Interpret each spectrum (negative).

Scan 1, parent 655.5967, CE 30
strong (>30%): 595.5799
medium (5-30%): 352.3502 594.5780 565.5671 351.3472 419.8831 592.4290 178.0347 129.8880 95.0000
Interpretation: Reads as inorganic or metal-containing ion. The spectrum may be mixed. Observed at 1032 s.

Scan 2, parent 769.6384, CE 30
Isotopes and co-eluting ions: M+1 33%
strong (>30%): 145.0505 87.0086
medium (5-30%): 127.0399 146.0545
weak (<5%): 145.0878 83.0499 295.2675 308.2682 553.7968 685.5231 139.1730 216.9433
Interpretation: Not annotated. Observed at 1032 s.

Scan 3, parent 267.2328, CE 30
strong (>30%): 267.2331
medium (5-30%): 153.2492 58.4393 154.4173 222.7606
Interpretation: The ion is C17H31O2-. Possibly formed in the source. Observed at 1032 s.

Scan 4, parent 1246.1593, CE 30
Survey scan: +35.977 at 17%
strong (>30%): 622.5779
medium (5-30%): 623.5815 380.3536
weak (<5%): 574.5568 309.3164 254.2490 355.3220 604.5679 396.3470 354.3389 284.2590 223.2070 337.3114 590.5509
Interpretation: Best ion formula, uncertain: C78H153N2O8-. Some main peaks are unassigned, so the spectrum may be mixed. Observed at 1033 s.

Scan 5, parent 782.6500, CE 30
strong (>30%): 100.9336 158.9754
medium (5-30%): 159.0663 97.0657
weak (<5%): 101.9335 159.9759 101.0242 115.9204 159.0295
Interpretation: Best ion formula, uncertain: C46H88NO8-. This ion alone may not settle the call. Some main peaks are unassigned, so the spectrum may be mixed. The spectrum may be mixed. Observed at 1033 s.

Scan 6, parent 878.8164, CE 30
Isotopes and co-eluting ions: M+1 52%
strong (>30%): 622.5781 [C39H76NO4-]
medium (5-30%): 623.5859 255.1972 [C15H27O3-] 804.6604 168.0435 255.0879 380.3548 255.2301
weak (<5%): 255.1225 309.3173 [C21H41O-] 396.3486 156.0603 255.1665 105.9970 288.6857 201.8374 455.5553
Interpretation: Best ion formula, uncertain: C55H108NO6-. A better scan would help confirm this. Observed at 1033 s.

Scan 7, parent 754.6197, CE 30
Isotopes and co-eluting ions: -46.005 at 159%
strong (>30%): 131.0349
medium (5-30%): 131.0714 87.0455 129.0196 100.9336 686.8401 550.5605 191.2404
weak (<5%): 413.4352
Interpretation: No confident match or formula. Observed at 1033 s.

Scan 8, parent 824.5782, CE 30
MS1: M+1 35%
strong (>30%): 281.2486 [C18H33O2-]
medium (5-30%): 742.5761 [C42H81NO7P-] 295.2636 [C19H35O2-] 201.0773 [C9H13O5-] 478.3312 [C24H49NO6P-] 743.5858 282.2535
weak (<5%): 201.1136 [C10H17O4-] 742.2570 99.0444 262.1238 157.8744
Interpretation: Tentatively the lipid PE O-38:2 (C43H84NO7P, [M-H+HCOONa]-). This ion alone may not settle the call. Observed at 1033 s.

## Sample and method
Sample origin: Caenorhabditis elegans
MS platform: Thermo Orbitrap ID-X Tribrid
Preparation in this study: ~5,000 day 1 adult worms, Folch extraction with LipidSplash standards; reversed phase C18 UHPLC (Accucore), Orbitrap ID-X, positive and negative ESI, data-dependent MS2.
This injection: time: day 1 adult; genotype: wild type; method: negative mode lipidomics, C18; material: whole worms (day 1 adults); medium: NGM plates with OP50, 51 mM NaCl
Project: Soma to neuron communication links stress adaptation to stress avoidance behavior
